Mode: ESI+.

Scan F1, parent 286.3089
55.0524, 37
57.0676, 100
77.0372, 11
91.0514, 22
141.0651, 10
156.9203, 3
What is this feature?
Ion formula probably C18H40NO+. This scan alone may not settle the call. Some main peaks are unassigned, so the spectrum may be mixed. Elutes at 2.3 min.

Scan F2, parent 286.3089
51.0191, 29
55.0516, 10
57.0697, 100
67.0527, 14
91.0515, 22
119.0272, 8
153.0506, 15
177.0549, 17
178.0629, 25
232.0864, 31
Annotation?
Ion formula probably C18H40NO+. This scan alone may not settle the call. Some main peaks are unassigned, so the spectrum may be mixed. Elutes at 2.3 min.

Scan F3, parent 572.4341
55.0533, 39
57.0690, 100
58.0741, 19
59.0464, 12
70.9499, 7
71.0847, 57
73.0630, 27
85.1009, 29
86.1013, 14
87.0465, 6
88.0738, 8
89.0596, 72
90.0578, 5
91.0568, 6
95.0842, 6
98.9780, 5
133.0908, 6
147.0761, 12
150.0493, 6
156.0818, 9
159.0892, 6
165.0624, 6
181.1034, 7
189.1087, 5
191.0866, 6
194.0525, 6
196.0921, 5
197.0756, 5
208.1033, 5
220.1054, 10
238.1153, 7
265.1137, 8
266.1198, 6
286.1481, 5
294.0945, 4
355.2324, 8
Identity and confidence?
[M+NH4]+ of C28H58O10; a weak lead is CCCCCCCCCCOCCOCCOCCOCCOCCOCCOCCOCCOCCO or something close to it. Likely class: Organooxygen compounds. Elutes at 2.4 min.
Ranked candidates for C28H58O10 [M+NH4]+: CCCCCCCCCCOCCOCCOCCOCCOCCOCCOCCOCCOCCO: 0.53; something else: 0.47
Peaks: 55.0533 C4H7+; 57.0690 C4H9+; 71.0847 C5H11+; 73.0630 C4H9O+; 85.1009 C6H13+; 89.0596 C4H9O2+; 95.0842 C7H11+; 156.0818 C11H10N+; 191.0866 C15H11+; 266.1198 C10H20NO7+; 286.1481 C10H24NO8+; 355.2324 C16H35O8+

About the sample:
Species: Antarctic bacteria
Mass spectrometer: Agilent QTOF
Preparation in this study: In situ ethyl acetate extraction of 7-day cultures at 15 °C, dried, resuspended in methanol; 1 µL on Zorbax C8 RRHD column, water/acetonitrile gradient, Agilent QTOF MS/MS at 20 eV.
Medium: M2
Treatment: lipopolysaccharide (LPS)
Title: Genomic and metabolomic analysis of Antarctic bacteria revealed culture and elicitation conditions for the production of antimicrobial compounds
